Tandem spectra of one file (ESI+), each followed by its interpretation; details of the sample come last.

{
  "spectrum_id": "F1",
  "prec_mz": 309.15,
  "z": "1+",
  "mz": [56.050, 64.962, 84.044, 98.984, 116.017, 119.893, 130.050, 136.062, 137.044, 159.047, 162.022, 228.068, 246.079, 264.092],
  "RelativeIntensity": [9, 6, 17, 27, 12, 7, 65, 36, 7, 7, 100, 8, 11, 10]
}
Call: Fragments with one fitting formula: 136.062 C5H6N5+, 130.050 C5H8NO3+, 56.050 C3H6N+. Commonly read as 136.062 (protonated adenine), though other structures fit. No confident formula. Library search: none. tR 510 s.

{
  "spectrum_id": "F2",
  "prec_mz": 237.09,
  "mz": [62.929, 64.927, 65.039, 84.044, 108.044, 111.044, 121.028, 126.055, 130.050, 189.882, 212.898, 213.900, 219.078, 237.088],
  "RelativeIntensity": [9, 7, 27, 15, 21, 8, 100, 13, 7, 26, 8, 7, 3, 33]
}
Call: Fragments with one fitting formula: 130.050 C5H8NO3+, 121.028 C7H5O2+, 111.044 C6H7O2+, 84.044 C4H6NO+, 65.039 C5H5+. No confident formula. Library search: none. tR 513 s.

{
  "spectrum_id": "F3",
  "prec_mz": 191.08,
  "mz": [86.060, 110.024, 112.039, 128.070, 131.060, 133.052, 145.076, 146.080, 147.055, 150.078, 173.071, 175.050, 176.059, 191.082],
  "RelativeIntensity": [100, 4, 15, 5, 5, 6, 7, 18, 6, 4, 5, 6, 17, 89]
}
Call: Fragments with one fitting formula: 147.055 C8H7N2O+, 145.076 C9H9N2+, 131.060 C8H7N2+, 86.060 C4H8NO+. No confident formula. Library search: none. tR 486 s.

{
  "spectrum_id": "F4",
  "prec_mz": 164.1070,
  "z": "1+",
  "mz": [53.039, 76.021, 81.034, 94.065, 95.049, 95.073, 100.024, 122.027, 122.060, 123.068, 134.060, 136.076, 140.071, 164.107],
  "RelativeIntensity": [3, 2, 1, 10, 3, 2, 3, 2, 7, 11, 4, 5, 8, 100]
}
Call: Fragments with one fitting formula: 136.076 C8H10NO+, 134.060 C8H8NO+, 122.060 C7H8NO+, 94.065 C6H8N+, 81.034 C5H5O+. Commonly read as 136.076 (tyrosine immonium), though other structures fit. No confident formula. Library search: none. tR 471 s.

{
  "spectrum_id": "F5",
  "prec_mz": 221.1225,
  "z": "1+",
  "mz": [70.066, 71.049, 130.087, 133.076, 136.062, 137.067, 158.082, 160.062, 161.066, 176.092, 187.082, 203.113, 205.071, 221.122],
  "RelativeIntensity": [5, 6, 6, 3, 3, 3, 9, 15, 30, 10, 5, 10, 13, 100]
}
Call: Composition C10H14N5O+; not identified further. The selected precursor is its M+1 isotope peak. tR 513 s.

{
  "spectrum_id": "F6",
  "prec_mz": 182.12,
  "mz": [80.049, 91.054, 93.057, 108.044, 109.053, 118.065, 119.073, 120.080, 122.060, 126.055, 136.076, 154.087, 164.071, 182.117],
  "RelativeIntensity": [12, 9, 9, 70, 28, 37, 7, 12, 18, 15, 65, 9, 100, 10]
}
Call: No confident formula. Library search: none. tR 445 s.

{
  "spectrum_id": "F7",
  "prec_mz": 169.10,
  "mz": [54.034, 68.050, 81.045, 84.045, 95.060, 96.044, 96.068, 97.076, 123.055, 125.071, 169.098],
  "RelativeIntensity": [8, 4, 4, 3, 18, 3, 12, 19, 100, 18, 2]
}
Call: No confident formula. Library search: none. tR 450 s.

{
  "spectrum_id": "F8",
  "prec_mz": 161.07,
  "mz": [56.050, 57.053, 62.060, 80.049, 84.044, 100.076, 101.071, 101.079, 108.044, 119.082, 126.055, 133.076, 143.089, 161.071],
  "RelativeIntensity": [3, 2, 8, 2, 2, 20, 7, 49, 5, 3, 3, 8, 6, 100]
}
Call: Fragments with one fitting formula: 133.076 C8H9N2+, 108.044 C6H6NO+, 100.076 C5H10NO+, 56.050 C3H6N+. No confident formula. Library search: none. tR 472 s.

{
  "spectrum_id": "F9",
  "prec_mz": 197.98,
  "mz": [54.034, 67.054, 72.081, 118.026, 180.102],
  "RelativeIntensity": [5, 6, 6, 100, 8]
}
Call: No confident formula. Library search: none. tR 376 s.

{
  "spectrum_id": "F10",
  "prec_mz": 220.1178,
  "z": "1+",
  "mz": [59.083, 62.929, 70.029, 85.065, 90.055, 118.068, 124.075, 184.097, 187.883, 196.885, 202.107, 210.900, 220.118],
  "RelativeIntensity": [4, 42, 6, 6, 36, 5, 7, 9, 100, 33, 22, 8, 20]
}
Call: Fragments with one fitting formula: 90.055 C3H8NO2+, 85.065 C5H9O+, 70.029 C3H4NO+. No confident formula. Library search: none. tR 413 s.

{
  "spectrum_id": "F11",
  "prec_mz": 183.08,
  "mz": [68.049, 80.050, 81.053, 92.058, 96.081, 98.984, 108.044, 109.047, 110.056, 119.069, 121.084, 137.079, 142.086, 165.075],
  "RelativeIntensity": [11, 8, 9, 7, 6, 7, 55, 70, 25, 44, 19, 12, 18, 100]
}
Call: No confident formula. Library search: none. tR 466 s.

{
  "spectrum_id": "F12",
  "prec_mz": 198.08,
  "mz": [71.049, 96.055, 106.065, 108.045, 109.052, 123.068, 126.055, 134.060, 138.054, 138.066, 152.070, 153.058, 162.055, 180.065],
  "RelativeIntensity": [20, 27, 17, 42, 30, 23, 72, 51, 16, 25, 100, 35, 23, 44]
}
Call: Fragments with one fitting formula: 106.065 C7H8N+, 96.055 C4H6N3+. No confident formula. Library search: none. tR 496 s.

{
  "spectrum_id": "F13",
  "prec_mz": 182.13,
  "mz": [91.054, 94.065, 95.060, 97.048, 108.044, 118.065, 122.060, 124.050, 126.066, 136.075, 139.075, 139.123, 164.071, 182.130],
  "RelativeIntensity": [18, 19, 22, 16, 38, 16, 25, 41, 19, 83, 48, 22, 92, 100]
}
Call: Fragments with one fitting formula: 139.123 C8H15N2+, 136.075 C8H10NO+, 126.066 C5H8N3O+, 124.050 C5H6N3O+, 122.060 C7H8NO+, 108.044 C6H6NO+, 95.060 C5H7N2+, 94.065 C6H8N+. Commonly read as 136.075 (tyrosine immonium), though other structures fit. No confident formula. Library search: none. tR 430 s.

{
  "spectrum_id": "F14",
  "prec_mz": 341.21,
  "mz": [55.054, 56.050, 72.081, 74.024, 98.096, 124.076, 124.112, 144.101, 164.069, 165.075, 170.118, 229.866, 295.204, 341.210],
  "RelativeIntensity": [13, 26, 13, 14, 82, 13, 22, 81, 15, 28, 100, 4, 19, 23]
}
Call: Fragments with one fitting formula: 124.112 C8H14N+, 98.096 C6H12N+, 74.024 C2H4NO2+, 72.081 C4H10N+, 56.050 C3H6N+, 55.054 C4H7+. No confident formula. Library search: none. tR 492 s.

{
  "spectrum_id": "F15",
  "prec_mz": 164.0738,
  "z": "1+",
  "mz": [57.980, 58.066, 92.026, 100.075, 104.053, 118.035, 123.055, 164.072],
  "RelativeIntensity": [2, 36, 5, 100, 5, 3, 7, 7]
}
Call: Fragments with one fitting formula: 100.075 C5H10NO+, 58.066 C3H8N+. No confident formula. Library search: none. tR 407 s.

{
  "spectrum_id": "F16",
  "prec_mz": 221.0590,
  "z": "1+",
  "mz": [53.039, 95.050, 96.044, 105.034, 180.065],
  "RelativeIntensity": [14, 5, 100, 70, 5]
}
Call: Fragments with one fitting formula: 96.044 C5H6NO+, 53.039 C4H5+. No confident formula. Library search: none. tR 380 s.

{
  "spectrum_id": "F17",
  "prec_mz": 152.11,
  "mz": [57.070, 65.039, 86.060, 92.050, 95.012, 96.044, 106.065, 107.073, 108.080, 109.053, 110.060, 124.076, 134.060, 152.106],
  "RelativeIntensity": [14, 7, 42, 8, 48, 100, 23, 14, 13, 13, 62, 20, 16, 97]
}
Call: No confident formula. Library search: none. tR 329 s.

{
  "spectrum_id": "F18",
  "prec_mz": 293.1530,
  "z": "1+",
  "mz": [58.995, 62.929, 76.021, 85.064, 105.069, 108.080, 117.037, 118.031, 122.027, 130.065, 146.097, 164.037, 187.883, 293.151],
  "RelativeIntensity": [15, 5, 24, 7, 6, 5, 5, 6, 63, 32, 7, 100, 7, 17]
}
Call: Fragments with one fitting formula: 130.065 C9H8N+. Commonly read as 130.065 (indole methylene), though other structures fit. No confident formula. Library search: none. tR 429 s.

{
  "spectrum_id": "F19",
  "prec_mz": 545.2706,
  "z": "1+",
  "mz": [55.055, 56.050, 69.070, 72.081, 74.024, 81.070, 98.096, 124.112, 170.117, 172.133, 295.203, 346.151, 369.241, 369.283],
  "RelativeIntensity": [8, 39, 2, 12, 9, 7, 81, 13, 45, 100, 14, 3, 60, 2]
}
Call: Fragments with one fitting formula: 170.117 C9H16NO2+, 124.112 C8H14N+, 98.096 C6H12N+, 81.070 C6H9+, 74.024 C2H4NO2+, 72.081 C4H10N+, 56.050 C3H6N+, 55.055 C4H7+. No confident formula. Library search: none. tR 402 s.

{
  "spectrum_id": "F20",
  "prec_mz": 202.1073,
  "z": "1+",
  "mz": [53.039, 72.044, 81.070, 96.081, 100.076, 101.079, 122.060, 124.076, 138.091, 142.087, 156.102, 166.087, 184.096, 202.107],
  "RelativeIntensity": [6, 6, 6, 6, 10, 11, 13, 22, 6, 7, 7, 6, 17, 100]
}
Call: Fragments with one fitting formula: 156.102 C8H14NO2+, 142.087 C7H12NO2+, 138.091 C8H12NO+, 100.076 C5H10NO+, 96.081 C6H10N+, 81.070 C6H9+, 72.044 C3H6NO+, 53.039 C4H5+. No confident formula. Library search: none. tR 492 s.

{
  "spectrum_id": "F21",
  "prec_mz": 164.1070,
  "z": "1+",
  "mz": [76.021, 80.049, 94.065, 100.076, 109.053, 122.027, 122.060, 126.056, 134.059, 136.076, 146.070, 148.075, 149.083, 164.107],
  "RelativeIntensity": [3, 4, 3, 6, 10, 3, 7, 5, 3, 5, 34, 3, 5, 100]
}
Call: Fragments with one fitting formula: 136.076 C8H10NO+, 122.060 C7H8NO+, 94.065 C6H8N+, 80.049 C5H6N+. Commonly read as 136.076 (tyrosine immonium), though other structures fit. No confident formula. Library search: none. tR 438 s.

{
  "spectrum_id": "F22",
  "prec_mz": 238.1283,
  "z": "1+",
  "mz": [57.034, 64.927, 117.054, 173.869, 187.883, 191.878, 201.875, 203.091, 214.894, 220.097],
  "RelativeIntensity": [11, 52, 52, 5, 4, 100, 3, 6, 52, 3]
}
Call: Fragments with one fitting formula: 117.054 C5H9O3+, 57.034 C3H5O+. No confident formula. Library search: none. tR 464 s.

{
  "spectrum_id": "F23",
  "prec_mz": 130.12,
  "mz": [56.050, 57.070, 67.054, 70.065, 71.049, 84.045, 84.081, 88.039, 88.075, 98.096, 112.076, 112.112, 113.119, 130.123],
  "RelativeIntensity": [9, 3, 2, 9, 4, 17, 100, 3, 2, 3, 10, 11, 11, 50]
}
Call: Fragments with one fitting formula: 84.081 C5H10N+, 70.065 C4H8N+, 56.050 C3H6N+. Commonly read as 84.081 (lysine or pipecolate immonium), though other structures fit. No confident formula. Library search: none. tR 455 s.

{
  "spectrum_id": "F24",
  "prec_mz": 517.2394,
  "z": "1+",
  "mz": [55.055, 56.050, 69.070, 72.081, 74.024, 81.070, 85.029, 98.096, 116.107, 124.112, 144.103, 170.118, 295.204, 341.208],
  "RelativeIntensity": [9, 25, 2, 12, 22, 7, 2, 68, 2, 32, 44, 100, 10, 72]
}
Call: Fragments with one fitting formula: 170.118 C9H16NO2+, 124.112 C8H14N+, 98.096 C6H12N+, 81.070 C6H9+, 74.024 C2H4NO2+, 72.081 C4H10N+, 56.050 C3H6N+, 55.055 C4H7+. No confident formula. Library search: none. tR 513 s.

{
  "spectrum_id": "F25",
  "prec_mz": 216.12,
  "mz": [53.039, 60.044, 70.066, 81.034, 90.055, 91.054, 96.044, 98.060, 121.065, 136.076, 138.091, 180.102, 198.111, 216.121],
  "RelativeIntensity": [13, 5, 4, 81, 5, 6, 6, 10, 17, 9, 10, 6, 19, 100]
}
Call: Fragments with one fitting formula: 90.055 C3H8NO2+, 60.044 C2H6NO+. No confident formula. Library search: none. tR 448 s.

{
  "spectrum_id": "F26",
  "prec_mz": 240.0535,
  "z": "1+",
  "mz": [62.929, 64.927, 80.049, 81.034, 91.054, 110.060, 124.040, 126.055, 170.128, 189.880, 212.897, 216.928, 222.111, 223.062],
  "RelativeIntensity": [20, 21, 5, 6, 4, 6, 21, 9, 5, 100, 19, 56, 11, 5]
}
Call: Fragments with one fitting formula: 126.055 C6H8NO2+, 124.040 C6H6NO2+, 110.060 C6H8NO+, 81.034 C5H5O+. No confident formula. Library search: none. tR 430 s.

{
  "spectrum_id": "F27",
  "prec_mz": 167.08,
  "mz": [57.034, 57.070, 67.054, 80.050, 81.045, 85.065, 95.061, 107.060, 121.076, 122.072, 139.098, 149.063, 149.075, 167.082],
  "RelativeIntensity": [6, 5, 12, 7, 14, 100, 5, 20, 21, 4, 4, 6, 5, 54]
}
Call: Fragments with one fitting formula: 107.060 C6H7N2+, 95.061 C5H7N2+, 85.065 C5H9O+, 81.045 C4H5N2+, 80.050 C5H6N+, 67.054 C5H7+, 57.034 C3H5O+. No confident formula. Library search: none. tR 445 s.

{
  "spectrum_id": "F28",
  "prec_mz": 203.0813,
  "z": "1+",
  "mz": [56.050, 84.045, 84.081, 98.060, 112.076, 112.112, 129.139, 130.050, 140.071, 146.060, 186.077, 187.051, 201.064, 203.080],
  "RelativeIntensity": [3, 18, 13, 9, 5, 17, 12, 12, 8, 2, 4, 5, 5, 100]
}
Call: Fragments with one fitting formula: 130.050 C5H8NO3+, 98.060 C5H8NO+, 84.081 C5H10N+, 84.045 C4H6NO+, 56.050 C3H6N+. Commonly read as 84.081 (lysine or pipecolate immonium), 84.045 (glutamate or glutamine fragment), though other structures fit. No confident formula. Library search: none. tR 513 s.

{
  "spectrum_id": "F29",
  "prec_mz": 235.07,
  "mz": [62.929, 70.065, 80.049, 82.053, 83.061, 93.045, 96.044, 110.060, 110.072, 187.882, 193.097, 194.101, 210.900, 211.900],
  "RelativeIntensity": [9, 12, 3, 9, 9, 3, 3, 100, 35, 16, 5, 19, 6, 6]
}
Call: Fragments with one fitting formula: 110.060 C6H8NO+, 83.061 C4H7N2+, 70.065 C4H8N+. No confident formula. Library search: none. tR 332 s.

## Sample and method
Organism or sample type: Homo sapiens
MS platform: Q Exactive
Preparation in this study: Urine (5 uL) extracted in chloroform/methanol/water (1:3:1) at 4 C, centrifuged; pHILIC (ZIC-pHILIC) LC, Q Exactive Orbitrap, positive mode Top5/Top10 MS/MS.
Run details: smoking: Smoker; material: urine; clinical group: resistant hypertension patients; method: pHILIC, Q Exactive, positive mode MS/MS; extract: chloroform/methanol/water (1:3:1)
Data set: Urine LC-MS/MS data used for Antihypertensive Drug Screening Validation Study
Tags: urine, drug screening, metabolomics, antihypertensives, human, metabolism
